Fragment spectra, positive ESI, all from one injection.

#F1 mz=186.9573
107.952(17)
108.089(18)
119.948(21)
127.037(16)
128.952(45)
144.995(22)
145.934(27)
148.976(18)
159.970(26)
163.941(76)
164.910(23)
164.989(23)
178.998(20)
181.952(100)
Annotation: Likely inorganic or metal-containing ion. (p = 0.65). Observed at 3.0 min.

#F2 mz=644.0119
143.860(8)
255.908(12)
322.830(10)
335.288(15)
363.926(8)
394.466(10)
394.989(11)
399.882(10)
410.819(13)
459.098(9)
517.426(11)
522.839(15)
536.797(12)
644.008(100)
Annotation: Likely inorganic or metal-containing ion. (p = 0.65). Observed at 3.0 min.

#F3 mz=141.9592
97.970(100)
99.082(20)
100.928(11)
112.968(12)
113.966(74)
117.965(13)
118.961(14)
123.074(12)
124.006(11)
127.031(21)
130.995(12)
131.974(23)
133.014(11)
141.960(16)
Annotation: Likely inorganic or metal-containing ion. (p = 0.80). Observed at 3.1 min.

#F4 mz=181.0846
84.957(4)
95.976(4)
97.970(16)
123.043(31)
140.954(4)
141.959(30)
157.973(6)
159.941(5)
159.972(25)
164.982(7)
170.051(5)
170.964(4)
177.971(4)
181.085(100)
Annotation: Likely inorganic or metal-containing ion. This scan alone may not settle the call. (p = 0.77). Observed at 3.1 min.

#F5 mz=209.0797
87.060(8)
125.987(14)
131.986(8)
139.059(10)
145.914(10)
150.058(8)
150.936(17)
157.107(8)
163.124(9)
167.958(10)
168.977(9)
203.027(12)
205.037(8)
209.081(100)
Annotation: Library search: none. No formula scored well. Observed at 3.1 min.

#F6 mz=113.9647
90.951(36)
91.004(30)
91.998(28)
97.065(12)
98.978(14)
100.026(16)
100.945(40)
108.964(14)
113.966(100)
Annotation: Likely inorganic or metal-containing ion. This scan alone may not settle the call. (p = 0.78). Observed at 3.1 min.

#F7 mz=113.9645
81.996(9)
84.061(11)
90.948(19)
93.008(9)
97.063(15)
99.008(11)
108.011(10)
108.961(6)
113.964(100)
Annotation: Likely inorganic or metal-containing ion. This scan alone may not settle the call. (p = 0.76). Observed at 3.2 min.

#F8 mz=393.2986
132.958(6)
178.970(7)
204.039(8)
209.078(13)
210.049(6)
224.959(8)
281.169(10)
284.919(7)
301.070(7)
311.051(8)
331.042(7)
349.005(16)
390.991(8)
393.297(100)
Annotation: Composition C22H42NaO4+; not identified further. Another ion of the same compound would help confirm this. Observed at 3.2 min.

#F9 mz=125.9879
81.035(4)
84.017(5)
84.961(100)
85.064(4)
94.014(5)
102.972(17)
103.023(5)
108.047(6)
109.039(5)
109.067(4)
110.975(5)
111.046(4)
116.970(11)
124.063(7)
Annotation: Likely inorganic or metal-containing ion. (p = 0.80). Observed at 3.2 min.

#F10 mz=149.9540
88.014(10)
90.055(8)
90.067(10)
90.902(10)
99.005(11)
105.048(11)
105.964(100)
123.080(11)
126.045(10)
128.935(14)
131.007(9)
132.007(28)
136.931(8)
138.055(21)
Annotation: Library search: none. No formula scored well. Precursor loses CO2 to 105.964. Observed at 3.3 min.

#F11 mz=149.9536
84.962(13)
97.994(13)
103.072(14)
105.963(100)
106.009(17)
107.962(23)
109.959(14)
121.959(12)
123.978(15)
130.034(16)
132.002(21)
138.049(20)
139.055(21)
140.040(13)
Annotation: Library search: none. No formula scored well. Precursor loses CO to 121.959, CO2 to 105.963. Observed at 3.3 min.

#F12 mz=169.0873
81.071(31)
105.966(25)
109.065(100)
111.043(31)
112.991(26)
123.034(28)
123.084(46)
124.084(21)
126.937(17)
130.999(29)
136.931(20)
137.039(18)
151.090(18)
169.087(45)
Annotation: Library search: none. No formula scored well. Precursor loses C2H4O2 to 109.065. Observed at 3.3 min.

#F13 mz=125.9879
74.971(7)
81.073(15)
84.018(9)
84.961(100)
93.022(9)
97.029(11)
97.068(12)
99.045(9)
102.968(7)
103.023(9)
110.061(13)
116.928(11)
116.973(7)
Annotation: Ion formula probably C3H6Cl2N+. This scan alone may not settle the call. (p = 0.78). Observed at 3.3 min.
Peak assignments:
m/z 84.961 CH3Cl2+ (C2H3N lost)

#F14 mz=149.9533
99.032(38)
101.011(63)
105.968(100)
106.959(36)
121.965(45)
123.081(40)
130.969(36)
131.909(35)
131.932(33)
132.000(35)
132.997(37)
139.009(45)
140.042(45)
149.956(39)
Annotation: Likely inorganic or metal-containing ion. This scan alone may not settle the call. (p = 0.59). Observed at 3.3 min.

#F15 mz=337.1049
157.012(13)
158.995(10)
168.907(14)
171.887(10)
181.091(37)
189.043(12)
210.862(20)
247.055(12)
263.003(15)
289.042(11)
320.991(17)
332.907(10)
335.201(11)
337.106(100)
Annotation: Ion formula probably C15H22KO6+. Another ion of the same compound would help confirm this. Some main peaks are unassigned, so the spectrum may be mixed. Observed at 3.4 min.

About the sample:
MS platform: maXis 4G
Sample: run type: blank
Study: Nobel twin study blood plasma
